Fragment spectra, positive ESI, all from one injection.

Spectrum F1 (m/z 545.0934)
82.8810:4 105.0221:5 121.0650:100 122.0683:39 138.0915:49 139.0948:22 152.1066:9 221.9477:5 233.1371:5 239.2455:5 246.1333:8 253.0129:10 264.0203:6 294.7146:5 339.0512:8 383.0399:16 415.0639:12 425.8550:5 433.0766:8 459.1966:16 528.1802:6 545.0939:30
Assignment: Precursor loses C6H10O5 to 383.0399. By mass alone: 138.0915 C8H12NO+, 121.0650 C8H9O+. No formula scored well. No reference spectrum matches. Observed at 1.9 min.

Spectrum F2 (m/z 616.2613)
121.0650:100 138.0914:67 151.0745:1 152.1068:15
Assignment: Tentative composition C28H42NO14+. A better scan would help confirm this. Observed at 1.9 min.
Peaks: m/z 152.1068 C9H14NO+ | m/z 121.0650 C8H9O+

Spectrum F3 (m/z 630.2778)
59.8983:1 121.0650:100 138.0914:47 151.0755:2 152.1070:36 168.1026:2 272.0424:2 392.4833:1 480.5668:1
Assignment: By mass alone: 121.0650 C8H9O+. Tentative formulas, best first: C29H44NO14+ (score 0.19, explains 84%). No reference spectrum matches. Observed at 1.9 min.

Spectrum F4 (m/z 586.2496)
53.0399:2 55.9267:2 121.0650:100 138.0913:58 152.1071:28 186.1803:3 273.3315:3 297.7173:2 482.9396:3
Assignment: Tentative composition C27H40NO13+. Observed at 1.9 min.
Peaks: m/z 152.1071 C9H14NO+ | m/z 138.0913 C8H12NO+ | m/z 121.0650 C8H9O+

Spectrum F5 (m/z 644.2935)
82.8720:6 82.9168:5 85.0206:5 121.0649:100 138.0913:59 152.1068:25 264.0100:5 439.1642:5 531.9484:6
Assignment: Ion formula C30H46NO14+; adduct and structure open. A better scan would help confirm this. Observed at 1.9 min.
Peaks: m/z 152.1068 C9H14NO+ | m/z 121.0649 C8H9O+

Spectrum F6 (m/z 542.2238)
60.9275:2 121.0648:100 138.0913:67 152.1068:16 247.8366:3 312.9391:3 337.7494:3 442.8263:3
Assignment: Tentative composition C25H36NO12+. Observed at 2.3 min.
Peaks: m/z 152.1068 C9H14NO+ | m/z 121.0648 C8H9O+

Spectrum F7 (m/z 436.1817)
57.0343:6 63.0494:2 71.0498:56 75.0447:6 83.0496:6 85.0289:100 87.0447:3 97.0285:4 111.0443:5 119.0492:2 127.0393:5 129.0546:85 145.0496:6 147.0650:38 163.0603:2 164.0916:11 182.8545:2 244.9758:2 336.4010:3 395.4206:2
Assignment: Tentatively CC1OC(OCC2OC(Oc3ccc(O)cc3)C(O)C(O)C2O)C(O)C(O)C1O or a related isomer (C18H26O11, [M+NH4]+). Likely class: Organooxygen compounds. Observed at 2.3 min.
Peaks: m/z 164.0916 C6H14NO4+ | m/z 147.0650 C6H11O4+ | m/z 145.0496 C6H9O4+ | m/z 129.0546 C6H9O3+ | m/z 127.0393 C6H7O3+ | m/z 111.0443 C6H7O2+ | m/z 97.0285 C5H5O2+ | m/z 85.0289 C4H5O2+ | m/z 83.0496 C5H7O+ | m/z 75.0447 C3H7O2+ | m/z 71.0498 C4H7O+ | m/z 57.0343 C3H5O+
Chance of each structure for C18H26O11 [M+NH4]+: CC1OC(OCC2OC(Oc3ccc(O)cc3)C(O)C(O)C2O)C(O)C(O)C1O: 0.21 | other: 0.79

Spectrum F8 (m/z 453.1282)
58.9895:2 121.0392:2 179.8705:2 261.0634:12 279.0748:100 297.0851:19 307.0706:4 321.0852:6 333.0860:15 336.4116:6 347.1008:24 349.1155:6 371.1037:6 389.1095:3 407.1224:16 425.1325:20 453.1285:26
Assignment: Precursor loses CO to 425.1325, CH2O2 to 407.1224. Tentative formulas, best first: C15H25N4O10S+ (score 0.11, explains 90%). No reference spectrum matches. Observed at 2.6 min.

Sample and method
Sample origin: Cereus peruvianus
Instrument: Orbitrap Fusion
Run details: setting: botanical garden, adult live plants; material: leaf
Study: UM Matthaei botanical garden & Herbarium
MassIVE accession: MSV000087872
